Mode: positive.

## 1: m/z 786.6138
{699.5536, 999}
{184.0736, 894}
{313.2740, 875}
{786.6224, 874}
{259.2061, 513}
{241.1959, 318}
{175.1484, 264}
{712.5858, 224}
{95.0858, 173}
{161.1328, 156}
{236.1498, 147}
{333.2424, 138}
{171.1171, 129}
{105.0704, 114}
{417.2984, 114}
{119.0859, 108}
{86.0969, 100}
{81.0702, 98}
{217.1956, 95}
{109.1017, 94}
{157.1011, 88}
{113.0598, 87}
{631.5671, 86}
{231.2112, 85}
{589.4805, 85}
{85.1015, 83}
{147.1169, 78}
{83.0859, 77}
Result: Fragments with one fitting formula: 171.1171 C13H15+, 161.1328 C12H17+, 157.1011 C12H13+, 147.1169 C11H15+, 119.0859 C9H11+, 109.1017 C8H13+, 105.0704 C8H9+, 95.0858 C7H11+, 86.0969 C5H12N+, 85.1015 C6H13+, 83.0859 C6H11+, 81.0702 C6H9+. Formula: undetermined. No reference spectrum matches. tR 9.3 min.

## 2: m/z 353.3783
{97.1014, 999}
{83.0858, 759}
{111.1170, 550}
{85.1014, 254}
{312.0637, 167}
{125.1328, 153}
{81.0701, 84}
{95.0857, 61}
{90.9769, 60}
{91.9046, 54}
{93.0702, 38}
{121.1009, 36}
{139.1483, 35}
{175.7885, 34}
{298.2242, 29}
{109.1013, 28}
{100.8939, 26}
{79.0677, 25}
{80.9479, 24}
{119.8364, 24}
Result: Likely formula C24H48O ([M+H]+, ion C24H49O+). Class: Fatty Acyls. tR 9.3 min.
Fragment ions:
m/z 125.1328 C9H17+
m/z 111.1170 C8H15+
m/z 97.1014 C7H13+
m/z 95.0857 C7H11+
m/z 85.1014 C6H13+
m/z 83.0858 C6H11+
m/z 81.0701 C6H9+

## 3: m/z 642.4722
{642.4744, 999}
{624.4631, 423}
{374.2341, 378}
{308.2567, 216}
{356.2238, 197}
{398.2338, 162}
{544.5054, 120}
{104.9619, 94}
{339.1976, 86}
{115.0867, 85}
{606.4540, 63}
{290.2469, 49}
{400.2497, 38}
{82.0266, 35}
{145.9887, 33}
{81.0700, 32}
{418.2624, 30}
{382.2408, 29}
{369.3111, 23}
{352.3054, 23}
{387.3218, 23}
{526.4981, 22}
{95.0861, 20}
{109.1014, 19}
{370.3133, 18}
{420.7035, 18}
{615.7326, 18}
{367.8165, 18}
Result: [M+Na]+ of C34H69NO6S; a weak lead is Sulfobacin A, CC(C)CCCCCCCCCCCC(O)CC(=O)NC(CS(=O)(=O)O)C(O)CCCCCCCCCCCC(C)C or something close to it. tR 9.3 min.
Fragment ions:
m/z 642.4744 C34H69NNaO6S+ precursor
m/z 624.4631 C34H67NNaO5S+ loss of H2O
m/z 544.5054 C34H67NNaO2+ loss of H2O4S
m/z 400.2497 C19H39NNaO4S+
m/z 398.2338 C19H37NNaO4S+
m/z 382.2408 C19H37NNaO3S+
m/z 370.3133 C22H44NOS+
m/z 356.2238 C17H35NNaO3S+
m/z 352.3054 C22H42NS+
m/z 145.9887 C2H5NNaO3S+
m/z 109.1014 C8H13+
m/z 104.9619 H2NaO3S+
m/z 95.0861 C7H11+
m/z 82.0266 C2H5NNaO+
m/z 81.0700 C6H9+
Ranked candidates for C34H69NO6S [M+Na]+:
Sulfobacin A, CC(C)CCCCCCCCCCCC(O)CC(=O)NC(CS(=O)(=O)O)C(O)CCCCCCCCCCCC(C)C 0.52
something else 0.48

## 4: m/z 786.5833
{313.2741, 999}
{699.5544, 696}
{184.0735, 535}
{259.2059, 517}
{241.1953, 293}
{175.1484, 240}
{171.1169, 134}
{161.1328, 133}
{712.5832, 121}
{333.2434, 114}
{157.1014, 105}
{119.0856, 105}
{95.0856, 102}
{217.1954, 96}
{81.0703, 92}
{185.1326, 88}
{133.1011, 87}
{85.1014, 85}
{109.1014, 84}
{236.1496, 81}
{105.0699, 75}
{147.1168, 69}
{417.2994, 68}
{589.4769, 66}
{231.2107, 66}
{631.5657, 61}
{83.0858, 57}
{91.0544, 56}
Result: Mass differences fit C2H2O3 to 712.5832. Fragments with one fitting formula: 171.1169 C13H15+, 161.1328 C12H17+, 157.1014 C12H13+, 147.1168 C11H15+, 133.1011 C10H13+, 119.0856 C9H11+, 109.1014 C8H13+, 105.0699 C8H9+, 95.0856 C7H11+, 91.0544 C7H7+, 85.1014 C6H13+, 83.0858 C6H11+, 81.0703 C6H9+. Formula: undetermined. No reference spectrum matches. tR 9.3 min.

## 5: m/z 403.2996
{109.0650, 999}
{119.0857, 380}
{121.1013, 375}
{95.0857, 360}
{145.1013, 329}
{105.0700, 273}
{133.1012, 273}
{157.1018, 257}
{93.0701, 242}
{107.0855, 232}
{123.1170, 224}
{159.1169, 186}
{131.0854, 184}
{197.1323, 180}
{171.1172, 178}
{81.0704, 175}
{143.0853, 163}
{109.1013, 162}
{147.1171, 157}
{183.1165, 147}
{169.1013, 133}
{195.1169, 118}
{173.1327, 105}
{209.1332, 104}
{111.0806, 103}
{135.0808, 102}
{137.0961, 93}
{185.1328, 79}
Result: Candidate ion formulas, none certain: C29H39O+ 0.72; C21H43N2O3S+ 0.22. Assuming C29H39O+: fragments: 209.1332 C16H17+, 197.1323 C15H17+, 195.1169 C15H15+, 185.1328 C14H17+, 183.1165 C14H15+, 173.1327 C13H17+, 171.1172 C13H15+, 169.1013 C13H13+, 159.1169 C12H15+, 157.1018 C12H13+, 147.1171 C11H15+, 145.1013 C11H13+, 143.0853 C11H11+, 137.0961 C9H13O+, 135.0808 C9H11O+, 133.1012 C10H13+, 131.0854 C10H11+, 123.1170 C9H15+, 121.1013 C9H13+, 119.0857 C9H11+, 111.0806 C7H11O+, 109.1013 C8H13+, 109.0650 C7H9O+, 107.0855 C8H11+, 105.0700 C8H9+, 95.0857 C7H11+, 93.0701 C7H9+, 81.0704 C6H9+. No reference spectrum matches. tR 9.3 min.

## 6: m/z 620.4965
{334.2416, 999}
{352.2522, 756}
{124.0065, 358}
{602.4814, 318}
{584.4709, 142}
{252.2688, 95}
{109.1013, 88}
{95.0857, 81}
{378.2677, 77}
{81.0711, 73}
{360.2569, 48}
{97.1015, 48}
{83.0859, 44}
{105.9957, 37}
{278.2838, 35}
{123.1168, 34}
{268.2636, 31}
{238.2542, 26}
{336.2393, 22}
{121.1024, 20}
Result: Likely formula C34H69NO6S ([M+H]+, ion C34H70NO6S+). Class: Fatty Acyls. A better scan would help confirm this. tR 9.4 min.
Fragment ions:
m/z 602.4814 C34H68NO5S+ loss of H2O
m/z 584.4709 C34H66NO4S+ loss of 2 H2O
m/z 378.2677 C19H40NO4S+
m/z 360.2569 C19H38NO3S+
m/z 352.2522 C17H38NO4S+
m/z 334.2416 C17H36NO3S+
m/z 252.2688 C17H34N+
m/z 124.0065 C2H6NO3S+
m/z 109.1013 C8H13+
m/z 97.1015 C7H13+
m/z 95.0857 C7H11+
m/z 83.0859 C6H11+
m/z 81.0711 C6H9+
Ranked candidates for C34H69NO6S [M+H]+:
Sulfobacin A, CC(C)CCCCCCCCCCCC(O)CC(=O)NC(CS(=O)(=O)O)C(O)CCCCCCCCCCCC(C)C 0.34
CCCCCCCCCCCCCCCC(O)C(=O)NC(CS(=O)(=O)O)C(O)CCCCCCCCCCCCCC 0.06
something else 0.60

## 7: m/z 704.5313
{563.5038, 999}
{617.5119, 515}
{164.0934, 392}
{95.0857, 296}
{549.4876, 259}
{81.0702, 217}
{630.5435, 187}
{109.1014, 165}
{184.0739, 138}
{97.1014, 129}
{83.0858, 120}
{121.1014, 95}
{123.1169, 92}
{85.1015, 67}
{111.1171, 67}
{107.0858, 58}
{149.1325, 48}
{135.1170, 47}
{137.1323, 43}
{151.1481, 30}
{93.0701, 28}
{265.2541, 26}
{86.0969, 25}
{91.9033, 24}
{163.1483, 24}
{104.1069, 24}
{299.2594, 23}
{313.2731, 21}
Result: Ion formula probably C38H74NO10+. This spectrum alone may not be enough to confirm it. tR 9.5 min.
Fragment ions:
m/z 563.5038 C36H67O4+ loss of C2H7NO6
m/z 549.4876 C35H65O4+ loss of C3H9NO6
m/z 184.0739 C9H12O4+•
m/z 149.1325 C11H17+
m/z 137.1323 C10H17+
m/z 135.1170 C10H15+
m/z 123.1169 C9H15+
m/z 121.1014 C9H13+
m/z 111.1171 C8H15+
m/z 109.1014 C8H13+
m/z 107.0858 C8H11+
m/z 97.1014 C7H13+
m/z 95.0857 C7H11+
m/z 85.1015 C6H13+
m/z 83.0858 C6H11+
m/z 81.0702 C6H9+

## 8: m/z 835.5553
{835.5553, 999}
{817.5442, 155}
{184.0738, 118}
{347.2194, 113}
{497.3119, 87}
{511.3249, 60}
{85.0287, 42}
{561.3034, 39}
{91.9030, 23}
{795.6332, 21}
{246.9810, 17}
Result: Mass differences fit H2O to 817.5442. Fragments with one fitting formula: 85.0287 C4H5O2+. Formula: undetermined. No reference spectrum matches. tR 9.5 min.

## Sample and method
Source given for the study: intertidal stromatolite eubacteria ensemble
Mass spectrometer: Q Exactive
Preparation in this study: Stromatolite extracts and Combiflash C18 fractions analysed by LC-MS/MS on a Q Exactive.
Sample: flag: 3; material: stromatolite; setting: intertidal pool
Title: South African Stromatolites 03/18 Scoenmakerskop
